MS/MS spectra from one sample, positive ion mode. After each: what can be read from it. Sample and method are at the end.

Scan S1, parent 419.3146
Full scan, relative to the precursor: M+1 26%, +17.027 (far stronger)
major (> 50 %)	71.0854 [C5H11+]; 149.0229 [C8H5O3+]
moderate (10–50 %)	57.0700 [C4H9+]; 85.1010 [C6H13+]; 92.0098
minor (≤ 10 %)	217.2023; 247.2846
-> Likely formula C26H42O4 ([M+H]+, ion C26H43O4+). Class: Benzene and substituted derivatives. (p = 0.97). Eluted at 18.4 min. Collision energy 30.
Structure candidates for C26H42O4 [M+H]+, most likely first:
- 0.30 Diisononyl phthalate, CC(C)CCCCCCOC(=O)c1ccccc1C(=O)OCCCCCCC(C)C
- 0.05 Bis(3,5,5-trimethylhexyl) phthalate, CC(CCOC(=O)c1ccccc1C(=O)OCCC(C)CC(C)(C)C)CC(C)(C)C
- 0.03 bis(2,4-dimethylheptyl) benzene-1,2-dicarboxylate, CCCC(C)CC(C)COC(=O)c1ccccc1C(=O)OCC(C)CC(C)CCC
- 0.62 none of these

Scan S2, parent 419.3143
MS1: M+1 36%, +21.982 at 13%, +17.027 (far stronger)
major (> 50 %)	71.0854 [C5H11+]; 149.0229 [C8H5O3+]
moderate (10–50 %)	57.0698 [C4H9+]; 85.1010 [C6H13+]
minor (≤ 10 %)	85.9366; 92.0090; 271.7496; 282.7320
-> Likely formula C26H42O4 ([M+H]+, ion C26H43O4+). Class: Benzene and substituted derivatives. (p = 0.97). Eluted at 18.2 min. Collision energy 30.
Structure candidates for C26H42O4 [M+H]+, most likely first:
- 0.30 Diisononyl phthalate, CC(C)CCCCCCOC(=O)c1ccccc1C(=O)OCCCCCCC(C)C
- 0.05 Bis(3,5,5-trimethylhexyl) phthalate, CC(CCOC(=O)c1ccccc1C(=O)OCCC(C)CC(C)(C)C)CC(C)(C)C
- 0.03 bis(2,4-dimethylheptyl) benzene-1,2-dicarboxylate, CCCC(C)CC(C)COC(=O)c1ccccc1C(=O)OCC(C)CC(C)CCC
- 0.62 none of these

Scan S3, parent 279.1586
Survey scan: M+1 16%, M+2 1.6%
major (> 50 %)	149.0228 [C8H5O3+]
minor (≤ 10 %)	57.0699 [C4H9+]; 71.0853 [C5H11+]; 167.0334
-> [M+H]+ of C16H22O4; best candidate, uncertain: MEHP, CCCCC(CC)COC(=O)c1ccccc1C(=O)O. Class: Benzene and substituted derivatives. (p = 0.66). Eluted at 18.4 min. Collision energy 30.
Structure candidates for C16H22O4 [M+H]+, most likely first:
- 0.66 MEHP, CCCCC(CC)COC(=O)c1ccccc1C(=O)O
- 0.04 Octyl hydrogen phthalate, CCCCCCCCOC(=O)c1ccccc1C(=O)O
- 0.30 none of these

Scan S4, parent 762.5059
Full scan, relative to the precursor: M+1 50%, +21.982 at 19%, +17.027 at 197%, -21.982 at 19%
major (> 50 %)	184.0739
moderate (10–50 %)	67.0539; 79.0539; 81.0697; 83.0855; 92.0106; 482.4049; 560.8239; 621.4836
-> Tentative composition C43H73NO8P+. Eluted at 18.5 min. Collision energy 30.

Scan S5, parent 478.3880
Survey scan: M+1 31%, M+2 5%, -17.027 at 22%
major (> 50 %)	88.1120 [C5H14N+]
minor (≤ 10 %)	71.0852
-> Tentative composition C29H52NO4+. (p = 0.74). Eluted at 18.3 min. Collision energy 30.

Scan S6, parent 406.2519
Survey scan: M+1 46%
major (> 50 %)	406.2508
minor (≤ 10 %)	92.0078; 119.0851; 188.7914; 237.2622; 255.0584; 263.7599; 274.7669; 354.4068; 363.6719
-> Tentative composition C30H32N+. A better scan would help confirm this. Eluted at 18.4 min. Collision energy 30.

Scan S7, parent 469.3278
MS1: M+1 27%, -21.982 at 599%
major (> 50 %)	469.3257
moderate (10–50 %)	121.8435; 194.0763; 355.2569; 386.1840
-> Tentative composition C28H46NaO4+. Another ion of the same compound would help confirm this. Eluted at 18.3 min. Collision energy 30.

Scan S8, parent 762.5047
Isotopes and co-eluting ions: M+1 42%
major (> 50 %)	92.0073; 184.0732 [C5H15NO4P+]; 621.4891
moderate (10–50 %)	67.0543 [C5H7+]; 79.0539 [C6H7+]; 81.0696 [C6H9+]; 91.0539 [C7H7+]; 93.0695 [C7H9+]; 95.0847 [C7H11+]; 121.1015 [C9H13+]
-> Ion formula C43H73NO8P+; adduct and structure open. Class: Glycerophospholipids. A better scan would help confirm this. (p = 0.98). Eluted at 18.3 min. Collision energy 30.

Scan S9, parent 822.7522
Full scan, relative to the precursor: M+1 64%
major (> 50 %)	63.0313; 69.0697 [C5H9+]; 83.0855 [C6H11+]; 92.0094; 114.9321; 209.0124; 520.6586; 549.4859 [C35H65O4+]; 623.6713; 710.8258
-> Tentative composition C51H100NO6+. Class: Glycerolipids. (p = 0.79). Eluted at 18.4 min. Collision energy 30.

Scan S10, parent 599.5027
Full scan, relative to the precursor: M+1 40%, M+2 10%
major (> 50 %)	67.0544 [C5H7+]; 69.0701 [C5H9+]; 81.0698 [C6H9+]; 92.0082; 93.0699 [C7H9+]; 95.0856 [C7H11+]; 97.1010 [C7H13+]; 121.1010 [C9H13+]; 135.1171 [C10H15+]; 339.2891 [C21H39O3+]
-> Tentative composition C39H67O4+. (p = 0.85). Eluted at 18.5 min. Collision energy 30.

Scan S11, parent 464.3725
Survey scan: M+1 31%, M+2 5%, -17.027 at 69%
major (> 50 %)	74.0963 [C4H12N+]
minor (≤ 10 %)	57.0699 [C4H9+]; 149.0223 [C8H5O3+]
-> Tentative composition C28H50NO4+. (p = 0.78). Eluted at 18.3 min. Collision energy 30.

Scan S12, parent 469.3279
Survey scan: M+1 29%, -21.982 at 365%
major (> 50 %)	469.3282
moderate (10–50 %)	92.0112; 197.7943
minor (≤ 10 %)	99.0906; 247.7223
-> Tentative composition C28H46NaO4+. Another ion of the same compound would help confirm this. Eluted at 18.4 min. Collision energy 30.

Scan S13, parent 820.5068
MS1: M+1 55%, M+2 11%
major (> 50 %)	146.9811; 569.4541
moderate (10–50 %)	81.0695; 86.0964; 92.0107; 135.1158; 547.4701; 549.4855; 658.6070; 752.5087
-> Fragments with one fitting formula: 86.0964 C5H12N+, 81.0695 C6H9+. Possible markers: 86.0964 (leucine or isoleucine immonium). Eluted at 18.4 min. Collision energy 30.

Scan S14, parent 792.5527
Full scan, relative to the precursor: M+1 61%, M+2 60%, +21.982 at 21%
major (> 50 %)	184.0734 [C5H15NO4P+]
moderate (10–50 %)	86.0961 [C5H12N+]; 92.0090
minor (≤ 10 %)	109.9486; 169.0070; 323.9369; 692.6704
-> Tentative composition C45H79NO8P+. Class: Glycerophospholipids. (p = 0.88). Eluted at 18.2 min. Collision energy 30.

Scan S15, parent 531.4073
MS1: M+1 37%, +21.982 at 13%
major (> 50 %)	105.0002 [C3H5O2S+]
moderate (10–50 %)	57.0700 [C4H9+]; 71.0852 [C5H11+]; 73.0280 [C3H5O2+]; 85.1009 [C6H13+]; 218.9398; 248.0015; 273.7359; 285.7396; 336.0583
-> Tentative composition C30H59O5S+. (p = 0.66). Eluted at 18.3 min. Collision energy 30.
Structure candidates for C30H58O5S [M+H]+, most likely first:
- 0.28 Didodecyl 3,3'-sulphinylbispropionate, CCCCCCCCCCCCOC(=O)CC[S+]([O-])CCC(=O)OCCCCCCCCCCCC
- 0.03 CCCCCCCCCCCCOC(=O)CCSCCC(=O)OCCCCCCCCCCCCO (in silico)
- 0.69 none of these

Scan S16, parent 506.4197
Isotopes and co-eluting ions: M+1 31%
major (> 50 %)	60.0810; 92.0084
moderate (10–50 %)	71.0854 [C5H11+]; 88.1118; 149.0229 [C8H5O3+]; 152.9361; 153.8262; 194.8298
-> Ion formula C31H56NO4+; adduct and structure open. A better scan would help confirm this. (p = 0.94). Eluted at 18.3 min. Collision energy 30.

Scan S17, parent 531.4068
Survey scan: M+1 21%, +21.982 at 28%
major (> 50 %)	105.0003 [C3H5O2S+]
moderate (10–50 %)	57.0700 [C4H9+]; 71.0852 [C5H11+]; 73.0282 [C3H5O2+]; 85.1007 [C6H13+]; 92.0089
minor (≤ 10 %)	177.9494; 355.0975; 428.1419; 440.6718
-> Tentative composition C30H59O5S+. (p = 0.66). Eluted at 18.4 min. Collision energy 30.
Structure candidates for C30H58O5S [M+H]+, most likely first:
- 0.28 Didodecyl 3,3'-sulphinylbispropionate, CCCCCCCCCCCCOC(=O)CC[S+]([O-])CCC(=O)OCCCCCCCCCCCC
- 0.03 CCCCCCCCCCCCOC(=O)CCSCCC(=O)OCCCCCCCCCCCCO (in silico)
- 0.69 none of these

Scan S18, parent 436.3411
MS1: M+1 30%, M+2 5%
major (> 50 %)	149.0227 [C8H5O3+]
moderate (10–50 %)	71.0853 [C5H11+]; 167.0332 [C8H7O4+]
minor (≤ 10 %)	57.0699 [C4H9+]; 92.0091
-> Likely formula C26H42O4 ([M+NH4]+, ion C26H46NO4+). Class: Benzene and substituted derivatives. (p = 0.93). Eluted at 18.4 min. Collision energy 30.
Structure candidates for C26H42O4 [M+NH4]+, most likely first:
- 0.11 Dinonyl phthalate, CCCCCCCCCOC(=O)c1ccccc1C(=O)OCCCCCCCCC
- 0.05 Octyl decyl phthalate, CCCCCCCCCCOC(=O)c1ccccc1C(=O)OCCCCCCCC
- 0.04 1-O-heptyl 2-O-undecyl benzene-1,2-dicarboxylate, CCCCCCCCCCCOC(=O)c1ccccc1C(=O)OCCCCCCC
- 0.03 bis(2-ethylheptyl) benzene-1,2-dicarboxylate, CCCCCC(CC)COC(=O)c1ccccc1C(=O)OCC(CC)CCCCC
- 0.77 none of these

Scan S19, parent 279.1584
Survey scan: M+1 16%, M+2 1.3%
major (> 50 %)	149.0228 [C8H5O3+]
minor (≤ 10 %)	57.0699 [C4H9+]; 71.0852 [C5H11+]; 167.0332
-> [M+H]+ of C16H22O4; best candidate, uncertain: MEHP, CCCCC(CC)COC(=O)c1ccccc1C(=O)O. Class: Benzene and substituted derivatives. (p = 0.66). Eluted at 18.3 min. Collision energy 30.
Structure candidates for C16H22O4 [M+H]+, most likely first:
- 0.66 MEHP, CCCCC(CC)COC(=O)c1ccccc1C(=O)O
- 0.04 Octyl hydrogen phthalate, CCCCCCCCOC(=O)c1ccccc1C(=O)O
- 0.30 none of these

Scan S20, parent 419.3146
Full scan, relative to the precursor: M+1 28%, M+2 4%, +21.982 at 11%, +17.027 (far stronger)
major (> 50 %)	71.0853 [C5H11+]; 149.0227 [C8H5O3+]
moderate (10–50 %)	57.0698 [C4H9+]; 85.1009 [C6H13+]; 92.0078
minor (≤ 10 %)	58.0404; 99.9873; 112.9130; 141.0717; 410.7568
-> Likely formula C26H42O4 ([M+H]+, ion C26H43O4+). Class: Benzene and substituted derivatives. (p = 0.97). Eluted at 18.5 min. Collision energy 30.
Structure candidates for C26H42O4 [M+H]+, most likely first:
- 0.30 Diisononyl phthalate, CC(C)CCCCCCOC(=O)c1ccccc1C(=O)OCCCCCCC(C)C
- 0.05 Bis(3,5,5-trimethylhexyl) phthalate, CC(CCOC(=O)c1ccccc1C(=O)OCCC(C)CC(C)(C)C)CC(C)(C)C
- 0.03 bis(2,4-dimethylheptyl) benzene-1,2-dicarboxylate, CCCC(C)CC(C)COC(=O)c1ccccc1C(=O)OCC(C)CC(C)CCC
- 0.62 none of these

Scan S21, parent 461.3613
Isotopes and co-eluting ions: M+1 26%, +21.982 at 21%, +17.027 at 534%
major (> 50 %)	57.0700 [C4H9+]; 71.0853 [C5H11+]; 85.1010 [C6H13+]; 149.0227 [C8H5O3+]
moderate (10–50 %)	92.0120; 207.1625; 319.7374; 377.6646
minor (≤ 10 %)	123.1585
-> [M+H]+ of C29H48O4; a weak lead is CC(C)CCCCCCCCOC(=O)c1ccccc1C(=O)OCCCCCCCC(C)C or something close to it. Class: Benzene and substituted derivatives. (p = 0.51). Eluted at 18.4 min. Collision energy 30.
Structure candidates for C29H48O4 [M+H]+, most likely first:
- 0.16 CC(C)CCCCCCCCOC(=O)c1ccccc1C(=O)OCCCCCCCC(C)C
- 0.08 1-O-decyl 2-O-undecyl benzene-1,2-dicarboxylate, CCCCCCCCCCCOC(=O)c1ccccc1C(=O)OCCCCCCCCCC
- 0.05 CC(C)CCCCCCCCCCOC(=O)c1ccccc1C(=O)OCCCCCC(C)C
- 0.04 1-O-decyl 2-O-(9-methyldecyl) benzene-1,2-dicarboxylate, CCCCCCCCCCOC(=O)c1ccccc1C(=O)OCCCCCCCCC(C)C
- 0.03 2-O-(8-methylnonyl) 1-O-undecyl benzene-1,2-dicarboxylate, CCCCCCCCCCCOC(=O)c1ccccc1C(=O)OCCCCCCCC(C)C
- 0.64 none of these

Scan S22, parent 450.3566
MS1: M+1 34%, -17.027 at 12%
major (> 50 %)	60.0808 [C3H10N+]
minor (≤ 10 %)	71.0852; 92.0118; 149.0226 [C8H5O3+]; 252.7520
-> Ion formula C27H48NO4+; adduct and structure open. A better scan would help confirm this. (p = 0.95). Eluted at 18.3 min. Collision energy 30.

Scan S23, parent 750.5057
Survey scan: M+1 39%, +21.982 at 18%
major (> 50 %)	95.0852 [C7H11+]; 325.2714; 609.4869 [C40H65O4+]
moderate (10–50 %)	79.0541 [C6H7+]; 88.1120 [C5H14N+]; 91.0539 [C7H7+]; 105.0692 [C8H9+]; 184.0738 [C5H15NO4P+]; 281.0612; 399.9726
-> Ion formula C42H73NO8P+; adduct and structure open. Class: Glycerophospholipids. (p = 1.00). Eluted at 18.5 min. Collision energy 30.

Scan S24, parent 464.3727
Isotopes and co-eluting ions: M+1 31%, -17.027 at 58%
major (> 50 %)	74.0963 [C4H12N+]
minor (≤ 10 %)	57.0699 [C4H9+]; 149.0230
-> Tentative composition C28H50NO4+. (p = 0.78). Eluted at 18.5 min. Collision energy 30.

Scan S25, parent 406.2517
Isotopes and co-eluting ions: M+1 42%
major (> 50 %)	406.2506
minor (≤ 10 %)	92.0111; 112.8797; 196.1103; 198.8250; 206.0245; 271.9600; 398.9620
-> Tentative composition C30H32N+. A better scan would help confirm this. Eluted at 18.2 min. Collision energy 30.

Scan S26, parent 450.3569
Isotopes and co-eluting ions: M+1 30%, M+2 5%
major (> 50 %)	60.0807 [C3H10N+]
moderate (10–50 %)	149.0226 [C8H5O3+]
-> Ion formula C27H48NO4+; adduct and structure open. A better scan would help confirm this. (p = 0.95). Eluted at 18.4 min. Collision energy 30.

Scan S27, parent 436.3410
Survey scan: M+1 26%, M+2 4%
major (> 50 %)	149.0227 [C8H5O3+]
moderate (10–50 %)	71.0852 [C5H11+]; 167.0333 [C8H7O4+]
minor (≤ 10 %)	57.0700 [C4H9+]
-> Likely formula C26H42O4 ([M+NH4]+, ion C26H46NO4+). Class: Benzene and substituted derivatives. (p = 0.93). Eluted at 18.3 min. Collision energy 30.
Structure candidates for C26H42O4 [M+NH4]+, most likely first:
- 0.11 Dinonyl phthalate, CCCCCCCCCOC(=O)c1ccccc1C(=O)OCCCCCCCCC
- 0.05 Octyl decyl phthalate, CCCCCCCCCCOC(=O)c1ccccc1C(=O)OCCCCCCCC
- 0.04 1-O-heptyl 2-O-undecyl benzene-1,2-dicarboxylate, CCCCCCCCCCCOC(=O)c1ccccc1C(=O)OCCCCCCC
- 0.03 bis(2-ethylheptyl) benzene-1,2-dicarboxylate, CCCCCC(CC)COC(=O)c1ccccc1C(=O)OCC(CC)CCCCC
- 0.77 none of these

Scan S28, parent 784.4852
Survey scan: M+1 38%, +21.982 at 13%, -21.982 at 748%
major (> 50 %)	120.9659; 164.0079 [C2H8NNaO4P+]; 184.0735; 643.4616
moderate (10–50 %)	77.0721; 191.1606; 219.2095 [C16H27+]; 377.2650 [C21H38NaO4+]; 483.7177; 571.8744
-> Tentative composition C43H72NNaO8P+. A better scan would help confirm this. (p = 0.75). Eluted at 18.3 min. Collision energy 30.

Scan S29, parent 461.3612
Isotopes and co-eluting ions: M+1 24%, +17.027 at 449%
major (> 50 %)	57.0700 [C4H9+]; 71.0853 [C5H11+]; 85.1010 [C6H13+]; 149.0228 [C8H5O3+]
moderate (10–50 %)	92.0090; 128.1012; 270.7241; 393.4516
-> [M+H]+ of C29H48O4; a weak lead is CC(C)CCCCCCCCOC(=O)c1ccccc1C(=O)OCCCCCCCC(C)C or something close to it. Class: Benzene and substituted derivatives. (p = 0.51). Eluted at 18.3 min. Collision energy 30.
Structure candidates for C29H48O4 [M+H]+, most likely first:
- 0.16 CC(C)CCCCCCCCOC(=O)c1ccccc1C(=O)OCCCCCCCC(C)C
- 0.08 1-O-decyl 2-O-undecyl benzene-1,2-dicarboxylate, CCCCCCCCCCCOC(=O)c1ccccc1C(=O)OCCCCCCCCCC
- 0.05 CC(C)CCCCCCCCCCOC(=O)c1ccccc1C(=O)OCCCCCC(C)C
- 0.04 1-O-decyl 2-O-(9-methyldecyl) benzene-1,2-dicarboxylate, CCCCCCCCCCOC(=O)c1ccccc1C(=O)OCCCCCCCCC(C)C
- 0.03 2-O-(8-methylnonyl) 1-O-undecyl benzene-1,2-dicarboxylate, CCCCCCCCCCCOC(=O)c1ccccc1C(=O)OCCCCCCCC(C)C
- 0.64 none of these

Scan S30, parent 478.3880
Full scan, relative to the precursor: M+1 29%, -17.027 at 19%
major (> 50 %)	88.1120 [C5H14N+]
minor (≤ 10 %)	71.0855
-> Tentative composition C29H52NO4+. (p = 0.74). Eluted at 18.4 min. Collision energy 30.

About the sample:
Organism or sample type: Mus musculus
Instrument: Thermo Q Exactive Orbitrap
Dose: 100 uM
Genotype: wild type
Treatment: even-chain fatty acid mix (FA 16:0, FA 16:1(9Z))
Material: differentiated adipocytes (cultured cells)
Strain: 3T3-L1
Time: 96 h
Data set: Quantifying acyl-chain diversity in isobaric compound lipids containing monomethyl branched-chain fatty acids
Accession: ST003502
